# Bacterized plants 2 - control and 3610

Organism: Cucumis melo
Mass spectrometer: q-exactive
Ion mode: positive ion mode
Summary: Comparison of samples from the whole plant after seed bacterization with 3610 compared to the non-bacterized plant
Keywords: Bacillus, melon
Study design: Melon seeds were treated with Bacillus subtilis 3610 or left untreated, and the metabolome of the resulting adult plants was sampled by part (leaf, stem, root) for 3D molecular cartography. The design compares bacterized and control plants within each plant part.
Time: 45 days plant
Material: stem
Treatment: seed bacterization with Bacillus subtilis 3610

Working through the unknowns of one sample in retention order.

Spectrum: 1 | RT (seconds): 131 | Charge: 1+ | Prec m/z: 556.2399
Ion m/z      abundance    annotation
91.0543      11           C7H7+
119.0492     32           C8H7O+
137.0598     100          C8H9O2+
147.0442     20           C9H7O2+
149.0599     12           C9H9O2+
151.0755     28           C9H11O2+
161.0600     41           C10H9O2+
162.0676     12           C10H10O2+•
175.0756     37           C11H11O2+
179.0705     31           C10H11O3+
187.0754     17           C12H11O2+
205.0863     23           C12H13O3+
309.1118     19
311.1271     14
ID: [M+NH4]+ of C26H34O12; a weak lead is COc1cc(C(OC2OC(CO)C(O)C(O)C2O)C(CO)Oc2ccc(C=CCO)cc2OC)ccc1O or something close to it.
Chance of each structure for C26H34O12 [M+NH4]+: 0.30 Citrusin A, COc1cc(C=CCO)ccc1OC(CO)C(O)c1ccc(OC2OC(CO)C(O)C(O)C2O)c(OC)c1 | 0.13 COc1ccc(C(OC2OC(CO)C(O)C(O)C2O)C(CO)Oc2ccc(C=CCO)cc2OC)cc1O | 0.11 COc1cc(C(OC2OC(CO)C(O)C(O)C2O)C(CO)Oc2ccc(C=CCO)cc2OC)ccc1O | 0.07 COc1cc(C(O)C(CO)Oc2ccc(C=CCOC3OC(CO)C(O)C(O)C3O)cc2OC)ccc1O | 0.07 COc1cc(C(O)C(COC2OC(CO)C(O)C(O)C2O)Oc2ccc(C=CCO)cc2OC)ccc1O | 0.32 not listed

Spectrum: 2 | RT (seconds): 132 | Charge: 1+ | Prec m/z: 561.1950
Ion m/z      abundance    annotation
95.0104      1
113.0209     1
119.0492     1
151.0751     1
185.0419     3            C6H10NaO5+
201.0368     4            C6H10NaO6+
202.0601     15           C10H11NaO3+•
203.0526     43           C6H12NaO6+
351.1205     3            C19H20NaO5+
381.1314     2            C20H22NaO6+
399.1431     1
561.1946     100          C26H34NaO12+ (precursor)
ID: [M+Na]+ of C26H34O12; a weak lead is COc1cc(C(OC2OC(CO)C(O)C(O)C2O)C(CO)Oc2ccc(C=CCO)cc2OC)ccc1O or something close to it. Likely class: Organooxygen compounds.
Chance of each structure for C26H34O12 [M+Na]+: 0.23 COc1cc(C(OC2OC(CO)C(O)C(O)C2O)C(CO)Oc2ccc(C=CCO)cc2OC)ccc1O | 0.10 COc1ccc(C(OC2OC(CO)C(O)C(O)C2O)C(CO)Oc2ccc(C=CCO)cc2OC)cc1O | 0.06 Citrusin A, COc1cc(C=CCO)ccc1OC(CO)C(O)c1ccc(OC2OC(CO)C(O)C(O)C2O)c(OC)c1 | 0.05 COc1cc(C(O)C(COC2OC(CO)C(O)C(O)C2O)Oc2ccc(C=CCO)cc2OC)ccc1O | 0.56 not listed

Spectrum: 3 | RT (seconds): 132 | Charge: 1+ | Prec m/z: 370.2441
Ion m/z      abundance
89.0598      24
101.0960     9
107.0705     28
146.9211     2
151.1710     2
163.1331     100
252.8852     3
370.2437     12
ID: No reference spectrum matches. Candidate ion formulas, none certain: C16H36NO8+ (score 0.82, explains 84%). The first would be C16H32O8 as [M+NH4]+. Assuming C16H36NO8+: assigned ions: 163.1331 C8H19O3+, 107.0705 C4H11O3+, 101.0960 C6H13O+, 89.0598 C4H9O2+.

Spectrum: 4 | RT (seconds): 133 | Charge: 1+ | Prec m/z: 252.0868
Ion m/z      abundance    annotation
93.0700      2
103.0542     3
118.0652     4            C8H8N+
120.0809     98           C8H10N+ phenylalanine immonium
146.0601     15           C9H8NO+
166.0869     3
188.0708     35           C11H10NO2+ (loss of CH2O2 + H2O)
206.0814     100          C11H12NO3+ (loss of CH2O2)
ID: [M+H]+ of C12H13NO5, probably n-carboxyacetyl-d-phenylalanine, O=C(O)CC(=O)NC(Cc1ccccc1)C(=O)O. Likely class: Carboxylic acids and derivatives.
Chance of each structure for C12H13NO5 [M+H]+: 0.75 n-carboxyacetyl-d-phenylalanine, O=C(O)CC(=O)NC(Cc1ccccc1)C(=O)O | 0.25 not listed

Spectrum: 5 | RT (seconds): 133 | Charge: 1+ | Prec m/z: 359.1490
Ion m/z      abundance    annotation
91.0543      9            C7H7+
119.0492     20           C8H7O+
133.0648     9            C9H9O+
137.0598     100          C8H9O2+
147.0442     10           C9H7O2+
149.0599     12           C9H9O2+
151.0754     10           C9H11O2+
161.0598     23           C10H9O2+
162.0675     10
175.0754     30           C11H11O2+
187.0755     15           C12H11O2+
193.0861     8            C11H13O3+
205.0861     18           C12H13O3+
251.1070     8            C17H15O2+
ID: Tentatively COc1cc(C(O)C(CO)Oc2ccc(C=CCO)cc2OC)ccc1O (C20H24O7, [M+H-H2O]+).
Chance of each structure for C20H24O7 [M+H-H2O]+: 0.59 COc1cc(C(O)C(CO)Oc2ccc(C=CCO)cc2OC)ccc1O | 0.41 not listed

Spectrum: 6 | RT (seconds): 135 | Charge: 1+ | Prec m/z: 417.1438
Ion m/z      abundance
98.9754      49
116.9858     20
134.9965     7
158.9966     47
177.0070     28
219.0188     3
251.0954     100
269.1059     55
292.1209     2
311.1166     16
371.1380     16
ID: Reads as metal adduct ion.

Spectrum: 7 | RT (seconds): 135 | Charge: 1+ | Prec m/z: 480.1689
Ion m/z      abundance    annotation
91.0543      19           C7H7+
105.0335     12           C7H5O+
119.0493     61           C8H7O+
137.0598     100          C8H9O2+
147.0440     32           C9H7O2+
151.0755     50           C9H11O2+
161.0599     34           C10H9O2+
162.0678     16           C10H10O2+•
175.0756     35           C11H11O2+
179.0704     39           C10H11O3+
187.0753     18           C12H11O2+
193.0321     13           C10H9O2S+
205.0862     27           C12H13O3+
309.1123     28           C19H17O4+
ID: Ion formula probably C23H30NO8S+.

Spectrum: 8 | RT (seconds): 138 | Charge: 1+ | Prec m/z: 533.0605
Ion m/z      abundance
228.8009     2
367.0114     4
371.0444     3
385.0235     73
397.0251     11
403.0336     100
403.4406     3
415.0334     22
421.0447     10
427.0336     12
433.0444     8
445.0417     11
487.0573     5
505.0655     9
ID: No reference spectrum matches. Candidate ion formulas, none certain: C20H21O15S+ (score 0.65, explains 90%). Assuming C20H21O15S+: peaks explained: 505.0655 C19H21O14S+, 445.0417 C20H13O12+, 433.0444 C16H17O12S+, 427.0336 C17H15O11S+, 421.0447 C15H17O12S+, 415.0334 C16H15O11S+, 403.0336 C15H15O11S+, 397.0251 C12H13O15+, 385.0235 C15H13O10S+, 367.0114 C15H11O9S+.

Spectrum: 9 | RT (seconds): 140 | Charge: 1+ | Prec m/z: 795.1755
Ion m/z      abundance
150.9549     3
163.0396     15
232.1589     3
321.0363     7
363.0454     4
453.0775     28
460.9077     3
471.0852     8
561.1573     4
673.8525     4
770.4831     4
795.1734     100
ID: Likely formula C36H36O19 ([M+Na]+, ion C36H36NaO19+).

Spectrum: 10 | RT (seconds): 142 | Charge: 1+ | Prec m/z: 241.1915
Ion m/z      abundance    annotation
109.0647     17           C7H9O+
109.1012     5            C8H13+
137.0961     41           C9H13O+
154.1227     100          C9H16NO+ (loss of C4H9NO)
178.1221     5            C11H16NO+ (loss of C2H9NO)
196.1332     96           C11H18NO2+ (loss of C2H7N)
ID: Likely formula C13H24N2O2 ([M+H]+, ion C13H25N2O2+).

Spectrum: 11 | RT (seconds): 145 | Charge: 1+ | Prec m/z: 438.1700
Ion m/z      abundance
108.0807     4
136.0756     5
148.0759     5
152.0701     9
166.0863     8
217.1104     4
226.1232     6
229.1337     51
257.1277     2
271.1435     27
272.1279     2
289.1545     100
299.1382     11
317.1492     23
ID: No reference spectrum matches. Candidate ion formulas, none certain: C20H28N3O6S+ (score 0.68, explains 96%). The first would be C20H27N3O6S as [M+H]+. Assuming C20H28N3O6S+: peaks explained: 317.1492 C17H21N2O4+, 299.1382 C17H19N2O3+, 289.1545 C16H21N2O3+, 271.1435 C16H19N2O2+, 229.1337 C14H17N2O+, 226.1232 C15H16NO+, 166.0863 C9H12NO2+, 152.0701 C8H10NO2+, 148.0759 C9H10NO+, 136.0756 C8H10NO+, 108.0807 C7H10N+.

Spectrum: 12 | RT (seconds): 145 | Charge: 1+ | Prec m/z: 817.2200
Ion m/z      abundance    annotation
119.0495     5            C8H7O+
147.0441     10           C9H7O2+
175.0390     33           C10H7O3+
207.0653     100          C11H11O4+
287.0536     2
299.0549     15           C16H11O6+
329.0654     32           C17H13O7+
351.1075     5            C17H19O8+
353.0642     19
383.0757     5            C20H15O8+
395.0756     3
413.0862     4            C21H17O9+
431.1004     3
449.1072     8            C21H21O11+
ID: [M+H]+ of C38H40O20; a weak lead is 7-O-(6-sinapoylglucosyl)isoorientin, COc1cc(C=CC(=O)OCC2OC(Oc3cc4oc(-c5ccc(O)c(O)c5)cc(=O)c4c(O)c3C3OC(CO)C(O)C(O)C3O)C(O)C(O)C2O)cc(OC)c1O or something close to it. Likely class: Flavonoids.
Chance of each structure for C38H40O20 [M+H]+: 0.27 7-O-(6-sinapoylglucosyl)isoorientin, COc1cc(C=CC(=O)OCC2OC(Oc3cc4oc(-c5ccc(O)c(O)c5)cc(=O)c4c(O)c3C3OC(CO)C(O)C(O)C3O)C(O)C(O)C2O)cc(OC)c1O | 0.73 not listed

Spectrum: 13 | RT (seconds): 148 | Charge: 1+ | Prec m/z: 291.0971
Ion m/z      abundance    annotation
130.0653     83           C9H8N+
132.0807     12           C9H10N+
146.0601     13           C9H8NO+
159.0918     83           C10H11N2+
160.0763     11           C10H10NO+
170.0601     23           C11H8NO+
184.0759     20           C12H10NO+
185.0709     36           C11H9N2O+
188.0709     57           C11H10NO2+
200.0702     16           C12H10NO2+ (loss of C2H5NO3)
201.1024     21           C12H13N2O+ (loss of C2H2O4)
227.0818     79           C13H11N2O2+ (loss of CH2O2 + H2O)
245.0924     100          C13H13N2O3+ (loss of CH2O2)
273.0866     10           C14H13N2O4+ (loss of H2O)
ID: Tentatively Malonyltryptophan, O=C(O)CC(=O)NC(Cc1c[nH]c2ccccc12)C(=O)O (C14H14N2O5, [M+H]+). Likely class: Carboxylic acids and derivatives.
Chance of each structure for C14H14N2O5 [M+H]+: 0.68 Malonyltryptophan, O=C(O)CC(=O)NC(Cc1c[nH]c2ccccc12)C(=O)O | 0.32 not listed

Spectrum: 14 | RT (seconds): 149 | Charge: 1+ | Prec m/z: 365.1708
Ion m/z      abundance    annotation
152.0707     19           C8H10NO2+
166.0864     33           C9H12NO2+
194.0813     100          C10H12NO3+
212.0919     74           C10H14NO4+
241.0984     2
244.0944     2
255.1133     24           C15H15N2O2+
283.1079     4
301.1185     8            C16H17N2O4+ (loss of C2H8O2)
301.2237     2
ID: Ion formula probably C18H25N2O6+.

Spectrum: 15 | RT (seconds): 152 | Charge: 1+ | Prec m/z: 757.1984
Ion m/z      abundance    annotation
135.0440     4            C8H7O2+
145.0284     6            C9H5O2+
163.0391     100          C9H7O3+
283.0599     29           C16H11O5+
307.0814     6            C15H15O7+
309.0748     5            C18H13O5+
313.0703     51           C17H13O6+
337.0705     22           C19H13O6+
361.0708     5            C21H13O6+
367.0814     11           C20H15O7+
379.0815     9            C21H15O7+
397.0920     9            C21H17O8+
415.1024     12           C21H19O9+
433.1130     13           C21H21O10+
ID: [M+H]+ of C36H36O18; a weak lead is O=C(C=Cc1ccc(O)c(O)c1)OCC1OC(OC2C(c3c(O)cc4oc(-c5ccc(O)cc5)cc(=O)c4c3O)OC(CO)C(O)C2O)C(O)C(O)C1O or something close to it. Likely class: Flavonoids.
Chance of each structure for C36H36O18 [M+H]+: 0.23 O=C(C=Cc1ccc(O)c(O)c1)OCC1OC(OC2C(c3c(O)cc4oc(-c5ccc(O)cc5)cc(=O)c4c3O)OC(CO)C(O)C2O)C(O)C(O)C1O | 0.08 Isovitexin 7-O-(6'''-caffeoyl)-glucopyranoside, O=C(C=Cc1ccc(O)c(O)c1)OCC1OC(Oc2cc3oc(-c4ccc(O)cc4)cc(=O)c3c(O)c2C2OC(CO)C(O)C(O)C2O)C(O)C(O)C1O | 0.69 not listed
